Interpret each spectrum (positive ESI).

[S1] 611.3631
Ion at 77.9705, int. 5 / Ion at 89.0592, int. 34 <C4H9O2+> / Ion at 99.0438, int. 11 <C5H7O2+> / Ion at 125.0951, int. 12 <C8H13O+> / Ion at 133.0856, int. 21 / Ion at 182.1163, int. 5 / Ion at 185.9113, int. 5 / Ion at 197.1159, int. 16 <C11H17O3+> / Ion at 205.1221, int. 10 <C13H17O2+> / Ion at 215.1268, int. 100 <C11H19O4+> / Ion at 223.1304, int. 5 / Ion at 241.1425, int. 33 <C13H21O4+> / Ion at 254.9529, int. 5 / Ion at 259.1528, int. 50 <C13H23O5+> / Ion at 261.1301, int. 8 / Ion at 267.1577, int. 15 <C15H23O4+> / Ion at 285.1685, int. 75 <C15H25O5+> / Ion at 303.1786, int. 21 <C15H27O6+> / Ion at 347.2027, int. 6 / Ion at 349.1800, int. 5 / Ion at 428.7724, int. 5 / Ion at 472.6781, int. 5 / Ion at 575.2988, int. 6 / Ion at 586.9076, int. 5 / Ion at 593.2289, int. 6
Identity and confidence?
Tentative composition C29H55O13+. Observed at 6.1 min.

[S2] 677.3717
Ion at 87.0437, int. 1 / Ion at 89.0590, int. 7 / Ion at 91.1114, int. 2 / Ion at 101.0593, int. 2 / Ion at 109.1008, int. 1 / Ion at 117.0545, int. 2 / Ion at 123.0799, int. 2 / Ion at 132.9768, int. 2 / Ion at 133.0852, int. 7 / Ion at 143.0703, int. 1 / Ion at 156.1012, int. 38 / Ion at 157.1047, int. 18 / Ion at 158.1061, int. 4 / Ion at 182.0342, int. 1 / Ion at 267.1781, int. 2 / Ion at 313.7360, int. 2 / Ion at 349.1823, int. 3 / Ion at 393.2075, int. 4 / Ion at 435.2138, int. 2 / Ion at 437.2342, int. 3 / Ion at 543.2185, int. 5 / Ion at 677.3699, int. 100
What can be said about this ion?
Small ions: 156.1012 C8H14NO2+, 123.0799 C8H11O+, 117.0545 C5H9O3+, 89.0590 C4H9O2+. Possible markers: 89.0590 (polyethylene glycol unit). No formula scored well. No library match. Observed at 6.2 min.

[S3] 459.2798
Ion at 87.0435, int. 7 <C4H7O2+> / Ion at 89.0592, int. 100 <C4H9O2+> / Ion at 107.0698, int. 8 <C4H11O3+> / Ion at 130.0857, int. 3 / Ion at 131.0701, int. 3 / Ion at 133.0854, int. 83 / Ion at 152.0926, int. 4 / Ion at 177.1118, int. 11 <C8H17O4+> / Ion at 441.1824, int. 3
What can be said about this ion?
[M+H]+ of C20H42O11; probably decaethylene glycol, OCCOCCOCCOCCOCCOCCOCCOCCOCCOCCO or a near isomer. Observed at 6.2 min.
Candidates for C20H42O11 [M+H]+, with the chance of each: decaethylene glycol, OCCOCCOCCOCCOCCOCCOCCOCCOCCOCCO: 0.45; none of these: 0.55

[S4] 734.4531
Ion at 89.0591, int. 16 <C4H9O2+> / Ion at 133.0853, int. 14 / Ion at 177.1115, int. 3 / Ion at 215.1269, int. 100 <C11H19O4+> / Ion at 241.1424, int. 6 <C13H21O4+> / Ion at 259.1530, int. 23 <C13H23O5+> / Ion at 303.1790, int. 16 <C15H27O6+> / Ion at 347.2054, int. 5 <C17H31O7+>
What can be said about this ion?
Likely formula C33H64O16 ([M+NH4]+, ion C33H68NO16+). Observed at 6.2 min.

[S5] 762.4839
Ion at 62.0449, int. 6 / Ion at 79.8737, int. 5 / Ion at 86.8645, int. 5 / Ion at 89.0595, int. 20 <C4H9O2+> / Ion at 99.8856, int. 6 / Ion at 99.9447, int. 5 / Ion at 133.0853, int. 14 / Ion at 150.9361, int. 5 / Ion at 192.0816, int. 6 / Ion at 215.1267, int. 100 <C11H19O4+> / Ion at 241.1447, int. 6 / Ion at 259.1546, int. 18 / Ion at 303.1803, int. 15 / Ion at 321.8761, int. 5 / Ion at 367.2731, int. 6 / Ion at 380.7420, int. 7 / Ion at 385.2199, int. 6 <C20H33O7+> / Ion at 386.9825, int. 5 / Ion at 393.2103, int. 6 <C18H33O9+> / Ion at 394.4855, int. 5 / Ion at 472.7566, int. 6
Annotation?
Likely formula C35H68O16 ([M+NH4]+, ion C35H72NO16+). Observed at 6.2 min.

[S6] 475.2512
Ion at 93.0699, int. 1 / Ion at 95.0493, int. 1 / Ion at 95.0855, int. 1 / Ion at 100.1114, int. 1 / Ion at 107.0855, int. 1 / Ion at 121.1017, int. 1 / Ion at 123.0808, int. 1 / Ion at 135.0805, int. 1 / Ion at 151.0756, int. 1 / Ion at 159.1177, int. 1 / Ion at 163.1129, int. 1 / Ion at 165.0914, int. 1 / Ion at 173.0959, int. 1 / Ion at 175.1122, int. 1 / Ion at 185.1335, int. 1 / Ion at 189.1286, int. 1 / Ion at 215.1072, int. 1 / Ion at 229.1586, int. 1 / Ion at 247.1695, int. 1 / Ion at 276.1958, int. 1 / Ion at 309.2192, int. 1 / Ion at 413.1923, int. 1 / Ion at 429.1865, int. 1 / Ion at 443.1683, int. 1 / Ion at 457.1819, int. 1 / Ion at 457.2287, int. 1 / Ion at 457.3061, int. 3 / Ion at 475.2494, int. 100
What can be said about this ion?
Small ions: 107.0855 C8H11+, 100.1114 C6H14N+, 95.0855 C7H11+, 93.0699 C7H9+. No formula scored well. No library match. Observed at 6.4 min.

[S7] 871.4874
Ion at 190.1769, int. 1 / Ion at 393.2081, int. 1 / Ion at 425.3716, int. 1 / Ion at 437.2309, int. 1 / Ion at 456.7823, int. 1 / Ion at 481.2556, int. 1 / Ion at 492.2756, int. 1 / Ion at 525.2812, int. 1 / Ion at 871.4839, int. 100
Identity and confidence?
Ion formula C39H76NaO19+; adduct and structure open. This ion alone may not settle the call. Observed at 6.4 min.

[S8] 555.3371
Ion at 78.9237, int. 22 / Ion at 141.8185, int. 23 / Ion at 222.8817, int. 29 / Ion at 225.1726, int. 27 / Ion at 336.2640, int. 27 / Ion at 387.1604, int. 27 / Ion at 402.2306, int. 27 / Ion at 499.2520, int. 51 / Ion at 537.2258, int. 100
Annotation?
Ion formula C26H51O12+; adduct and structure open. This scan alone may not settle the call. Observed at 6.4 min.

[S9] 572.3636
Ion at 89.0592, int. 14 <C4H9O2+> / Ion at 133.0854, int. 12 / Ion at 157.1210, int. 2 / Ion at 177.1113, int. 3 / Ion at 229.1427, int. 100 <C12H21O4+> / Ion at 255.1579, int. 3 / Ion at 273.1688, int. 18 <C14H25O5+> / Ion at 317.1949, int. 13 / Ion at 361.2205, int. 4
Best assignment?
Tentatively O=C(CCCCCCCCC(=O)OCCOCCOCCOCCO)OCCOCCOCCOCCO (C26H50O12, [M+NH4]+). Observed at 6.5 min.
Candidates for C26H50O12 [M+NH4]+, with the chance of each: O=C(CCCCCCCCC(=O)OCCOCCOCCOCCO)OCCOCCOCCOCCO: 0.67; none of these: 0.33

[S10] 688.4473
Ion at 87.0439, int. 5 <C4H7O2+> / Ion at 89.0591, int. 38 <C4H9O2+> / Ion at 133.0854, int. 50 / Ion at 177.1125, int. 8 / Ion at 184.0727, int. 3 / Ion at 213.1490, int. 4 / Ion at 229.1215, int. 4 / Ion at 229.1425, int. 100 <C12H21O4+> / Ion at 230.1461, int. 26 / Ion at 241.1427, int. 5 <C13H21O4+> / Ion at 251.1259, int. 12 <C14H19O4+> / Ion at 255.1582, int. 8 <C14H23O4+> / Ion at 258.7790, int. 3 / Ion at 269.1368, int. 12 <C14H21O5+> / Ion at 269.1750, int. 6 / Ion at 273.1677, int. 23 <C14H25O5+> / Ion at 274.1724, int. 7 / Ion at 283.1548, int. 5 / Ion at 301.1667, int. 7 / Ion at 313.1643, int. 5 / Ion at 317.1964, int. 9 / Ion at 358.8596, int. 4 / Ion at 361.2225, int. 4 / Ion at 380.1227, int. 3 / Ion at 394.2131, int. 5 / Ion at 464.9021, int. 3 / Ion at 560.3032, int. 5 / Ion at 656.9401, int. 3
Identity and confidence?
Tentative composition C32H66NO14+. Observed at 6.6 min.

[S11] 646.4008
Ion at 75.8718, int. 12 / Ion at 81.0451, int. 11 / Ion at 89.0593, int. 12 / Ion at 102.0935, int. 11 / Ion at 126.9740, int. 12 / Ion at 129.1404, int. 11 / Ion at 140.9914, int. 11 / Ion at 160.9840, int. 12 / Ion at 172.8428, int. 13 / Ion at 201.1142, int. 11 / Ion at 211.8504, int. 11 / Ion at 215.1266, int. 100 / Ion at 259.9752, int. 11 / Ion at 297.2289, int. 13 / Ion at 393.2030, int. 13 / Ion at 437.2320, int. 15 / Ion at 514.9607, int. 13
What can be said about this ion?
Ion formula C29H60NO14+; adduct and structure open. This scan alone may not settle the call. Observed at 6.7 min.

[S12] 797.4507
Ion at 393.2086, int. 1 <C16H34NaO9+> / Ion at 437.2354, int. 1 <C20H37O10+> / Ion at 797.4478, int. 100 <C36H70NaO17+ (precursor)>
Best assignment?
Likely formula C36H70O17 ([M+Na]+, ion C36H70NaO17+). This ion alone may not settle the call. Observed at 6.7 min.

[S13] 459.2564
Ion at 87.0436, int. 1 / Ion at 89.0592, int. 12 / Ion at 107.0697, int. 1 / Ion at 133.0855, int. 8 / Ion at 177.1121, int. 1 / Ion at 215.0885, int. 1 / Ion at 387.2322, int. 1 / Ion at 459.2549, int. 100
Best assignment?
Tentative formulas, best first: C21H40NaO9+ (83% of fragment height). The first would be C21H40O9 as [M+Na]+. If C21H40NaO9+: fragment formulas: 215.0885 C8H16NaO5+, 177.1121 C8H17O4+, 107.0697 C4H11O3+, 89.0592 C4H9O2+, 87.0436 C4H7O2+. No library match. Observed at 6.7 min.

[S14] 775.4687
Ion at 87.0398, int. 4 / Ion at 87.0441, int. 5 <C4H7O2+> / Ion at 89.0591, int. 23 <C4H9O2+> / Ion at 131.0851, int. 4 / Ion at 133.0853, int. 23 / Ion at 165.1594, int. 3 / Ion at 177.1122, int. 5 <C8H17O4+> / Ion at 211.1315, int. 3 / Ion at 229.1426, int. 100 <C12H21O4+> / Ion at 255.1599, int. 8 / Ion at 271.1540, int. 7 / Ion at 273.1686, int. 18 <C14H25O5+> / Ion at 317.1967, int. 5 / Ion at 319.8441, int. 3 / Ion at 323.2800, int. 3 / Ion at 349.1833, int. 7 <C16H29O8+> / Ion at 366.3911, int. 3 / Ion at 381.7674, int. 3 / Ion at 393.2076, int. 8 / Ion at 437.2344, int. 9 / Ion at 481.2593, int. 8 / Ion at 489.3103, int. 3 / Ion at 515.4841, int. 4 / Ion at 525.2910, int. 3 / Ion at 633.0613, int. 3 / Ion at 670.4264, int. 3 / Ion at 727.4333, int. 3 / Ion at 743.5511, int. 3
Which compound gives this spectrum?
Tentative composition C36H71O17+. Observed at 6.8 min.
Candidates for C36H70O17 [M+H]+, with the chance of each: O=C(O)CCCCCCCCC(=O)OCCOCCOCCOCCOCCOCCOCCOCCOCCOCCOCCOCCOCCO (in silico): 0.11; O=C(CCCCCCCCC(=O)OCCOCCOCCOCCOCCOCCOCCO)OCCOCCOCCOCCOCCOCCO (in silico): 0.03; none of these: 0.86

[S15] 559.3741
Ion at 523.3508, int. 1 / Ion at 541.3614, int. 27 <C32H49N2O5+ (H2O lost)> / Ion at 542.3645, int. 8 / Ion at 559.3718, int. 100 <C32H51N2O6+ (precursor)>
Best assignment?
Tentative composition C32H51N2O6+. Observed at 6.8 min.
Candidates for C32H50N2O6 [M+H]+, with the chance of each: CC1CC(C)CC(C)C(O)C(C#N)=CC=CCC(C2CCCC2C(=O)N2CCOCC2)OC(=O)CC(O)C(C)C1: 0.12; CC1(C)CC(C(CC(=O)O)NC(=O)CON=C2C=C3CCC4C(CCC5(C)C4CCC5(C)O)C3(C)CC2)CCO1: 0.04; none of these: 0.84

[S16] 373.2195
Ion at 217.1042, int. 34 <C8H18NaO5+> / Ion at 218.1076, int. 2 / Ion at 245.9531, int. 1 / Ion at 373.2189, int. 100 <C17H34NaO7+ (precursor)>
Best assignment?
Likely formula C17H34O7 ([M+Na]+, ion C17H34NaO7+). This scan alone may not settle the call. Observed at 6.8 min.

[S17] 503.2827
Ion at 87.0436, int. 2 <C4H7O2+> / Ion at 89.0593, int. 24 <C4H9O2+> / Ion at 107.0700, int. 1 <C4H11O3+> / Ion at 130.0862, int. 1 / Ion at 131.0705, int. 1 / Ion at 133.0855, int. 20 / Ion at 177.1119, int. 3 <C8H17O4+> / Ion at 259.1134, int. 2 <C10H20NaO6+> / Ion at 485.2097, int. 1 / Ion at 503.2818, int. 100 <C23H44NaO10+ (precursor)>
What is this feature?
Likely formula C23H44O10 ([M+Na]+, ion C23H44NaO10+). This ion alone may not settle the call. Observed at 6.8 min.

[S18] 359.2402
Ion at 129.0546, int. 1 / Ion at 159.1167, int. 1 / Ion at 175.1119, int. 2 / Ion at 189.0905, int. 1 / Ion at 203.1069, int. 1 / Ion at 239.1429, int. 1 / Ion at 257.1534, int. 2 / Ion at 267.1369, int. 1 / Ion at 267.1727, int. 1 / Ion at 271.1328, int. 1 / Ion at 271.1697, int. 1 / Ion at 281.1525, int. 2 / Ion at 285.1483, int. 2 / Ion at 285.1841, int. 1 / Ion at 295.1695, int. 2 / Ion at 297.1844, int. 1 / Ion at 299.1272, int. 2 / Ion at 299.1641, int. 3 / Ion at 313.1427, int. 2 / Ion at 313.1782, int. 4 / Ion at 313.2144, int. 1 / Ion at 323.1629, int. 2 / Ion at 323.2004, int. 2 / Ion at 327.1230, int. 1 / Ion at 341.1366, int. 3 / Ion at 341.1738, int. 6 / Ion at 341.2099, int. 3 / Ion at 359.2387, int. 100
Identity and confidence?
Small ions: 159.1167 C12H15+. No formula scored well. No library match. Observed at 6.9 min.

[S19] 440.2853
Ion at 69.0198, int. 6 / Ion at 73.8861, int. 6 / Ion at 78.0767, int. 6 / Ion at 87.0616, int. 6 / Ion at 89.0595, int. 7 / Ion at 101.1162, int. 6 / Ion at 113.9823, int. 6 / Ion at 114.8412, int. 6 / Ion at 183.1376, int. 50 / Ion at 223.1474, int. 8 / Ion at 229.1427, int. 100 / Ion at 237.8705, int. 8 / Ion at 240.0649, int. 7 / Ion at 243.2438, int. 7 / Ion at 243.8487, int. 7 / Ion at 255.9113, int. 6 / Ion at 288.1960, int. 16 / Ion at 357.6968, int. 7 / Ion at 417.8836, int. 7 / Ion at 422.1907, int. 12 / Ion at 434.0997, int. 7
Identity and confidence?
Small ions: 89.0595 C4H9O2+. Tentative formulas, best first: C20H42NO9+ (38% of fragment height). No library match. Observed at 6.9 min.

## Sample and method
Source given for the study: environmental samples
Mass spectrometer: LTQ Orbitrap Elite
Extract: PPL solid-phase extraction
Method: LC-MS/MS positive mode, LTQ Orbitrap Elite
Setting: pier ocean water
Latitude and longitude as deposited: 32.87 N, 117.26 W
Material: seawater or river water
Title: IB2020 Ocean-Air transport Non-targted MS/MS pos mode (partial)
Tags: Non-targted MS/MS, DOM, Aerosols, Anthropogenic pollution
